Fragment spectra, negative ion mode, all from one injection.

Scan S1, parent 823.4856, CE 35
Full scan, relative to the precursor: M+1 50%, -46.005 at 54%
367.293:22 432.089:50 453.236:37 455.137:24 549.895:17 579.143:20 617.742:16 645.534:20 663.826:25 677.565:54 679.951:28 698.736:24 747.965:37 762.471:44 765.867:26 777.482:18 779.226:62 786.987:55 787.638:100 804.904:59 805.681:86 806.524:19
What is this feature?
Ion formula probably C44H71O14-. Much of the strong signal is not assigned to this ion. Retention time: 98.0 min.

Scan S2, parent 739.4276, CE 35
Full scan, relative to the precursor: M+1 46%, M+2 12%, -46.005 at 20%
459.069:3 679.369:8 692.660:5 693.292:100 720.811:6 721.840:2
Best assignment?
Ion formula probably C39H63O13-. Much of the strong signal is not assigned to this ion. Retention time: 100.1 min.

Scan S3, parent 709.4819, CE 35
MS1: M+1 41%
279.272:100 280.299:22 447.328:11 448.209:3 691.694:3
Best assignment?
Ion formula probably C40H70O8P-. A better scan would help confirm this. Much of the strong signal is not assigned to this ion. Retention time: 100.3 min.

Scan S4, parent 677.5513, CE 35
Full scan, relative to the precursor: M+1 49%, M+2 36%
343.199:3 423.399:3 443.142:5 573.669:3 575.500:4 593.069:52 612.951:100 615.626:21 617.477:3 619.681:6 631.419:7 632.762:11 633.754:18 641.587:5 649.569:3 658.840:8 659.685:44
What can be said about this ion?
Likely inorganic or metal-containing ion. Retention time: 104.6 min.

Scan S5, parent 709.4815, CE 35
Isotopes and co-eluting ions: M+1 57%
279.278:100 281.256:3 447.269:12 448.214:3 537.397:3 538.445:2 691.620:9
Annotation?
Ion formula probably C40H70O8P-. A better scan would help confirm this. Much of the strong signal is not assigned to this ion. Retention time: 101.8 min.

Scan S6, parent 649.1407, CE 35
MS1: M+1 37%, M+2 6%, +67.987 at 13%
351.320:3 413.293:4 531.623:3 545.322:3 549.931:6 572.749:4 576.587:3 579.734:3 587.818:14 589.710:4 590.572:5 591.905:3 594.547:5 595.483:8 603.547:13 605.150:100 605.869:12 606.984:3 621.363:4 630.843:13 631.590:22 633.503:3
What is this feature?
Ion formula probably C29H29O17-. Retention time: 99.1 min.
Peak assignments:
  m/z 605.150 C28H29O15-

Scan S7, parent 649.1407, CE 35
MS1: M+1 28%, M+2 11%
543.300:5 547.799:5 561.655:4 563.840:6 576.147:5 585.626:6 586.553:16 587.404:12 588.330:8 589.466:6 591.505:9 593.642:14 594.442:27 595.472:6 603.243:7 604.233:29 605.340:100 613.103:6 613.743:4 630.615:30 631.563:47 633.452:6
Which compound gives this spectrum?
Ion formula probably C29H29O17-. Much of the strong signal is not assigned to this ion. Retention time: 100.4 min.

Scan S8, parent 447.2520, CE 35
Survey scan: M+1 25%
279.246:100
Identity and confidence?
Tentatively CCCCCC=CCC=CCCCCCCCC(=O)OCC(O)COP(=O)(O)OC or a related isomer (C22H41O7P, [M-H]-). Likely class: Glycerophospholipids. A better scan would help confirm this. Retention time: 99.0 min.
Candidates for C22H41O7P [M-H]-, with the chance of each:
  51% CCCCCC=CCC=CCCCCCCCC(=O)OCC(O)COP(=O)(O)OC
  5% CCCCCC=CCC=CCCCCCCCC(=O)OC(CO)COP(=O)(O)OC (in silico)
  44% not listed

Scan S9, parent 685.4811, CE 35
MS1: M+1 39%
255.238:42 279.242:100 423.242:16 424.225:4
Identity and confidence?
Ion formula probably C38H70O8P-. A better scan would help confirm this. Much of the strong signal is not assigned to this ion. Retention time: 97.3 min.

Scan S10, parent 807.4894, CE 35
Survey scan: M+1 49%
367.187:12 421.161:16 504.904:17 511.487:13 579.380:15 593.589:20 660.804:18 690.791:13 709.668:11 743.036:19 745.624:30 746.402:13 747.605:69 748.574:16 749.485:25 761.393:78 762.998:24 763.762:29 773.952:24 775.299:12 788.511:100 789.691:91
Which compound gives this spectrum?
Ion formula probably C44H71O13-. Much of the strong signal is not assigned to this ion. Retention time: 102.2 min.

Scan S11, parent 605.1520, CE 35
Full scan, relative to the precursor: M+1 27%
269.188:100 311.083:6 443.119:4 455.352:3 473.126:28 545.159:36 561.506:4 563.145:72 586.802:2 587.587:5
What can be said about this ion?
The ion is C28H29O15-. A better scan would help confirm this. Retention time: 101.1 min.

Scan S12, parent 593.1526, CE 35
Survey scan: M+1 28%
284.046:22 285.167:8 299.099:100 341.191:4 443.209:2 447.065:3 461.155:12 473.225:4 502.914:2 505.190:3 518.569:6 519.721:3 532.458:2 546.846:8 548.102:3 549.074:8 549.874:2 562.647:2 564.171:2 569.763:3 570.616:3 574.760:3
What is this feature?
Tentatively kaempferol-3-O-rutinoside, CC1OC(OCC2OC(Oc3c(-c4ccc(O)cc4)oc4cc(O)cc(O)c4c3=O)C(O)C(O)C2O)C(O)C(O)C1O or a related isomer (C27H30O15, [M-H]-). A better scan would help confirm this. Retention time: 105.1 min.
Peak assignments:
  m/z 299.099 C10H19O10-

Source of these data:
Listed for the study as a whole: Petroselinum crispum, blank sample
Instrument: LTQ-FT (Thermo Fisher Scientific)
This injection: tissue: shoot; treatment: greenhouse grown, 15N labeled; organism: Petroselinum crispum; cultivar: Paramount
Study: LC-MS analysis of parsley
Repository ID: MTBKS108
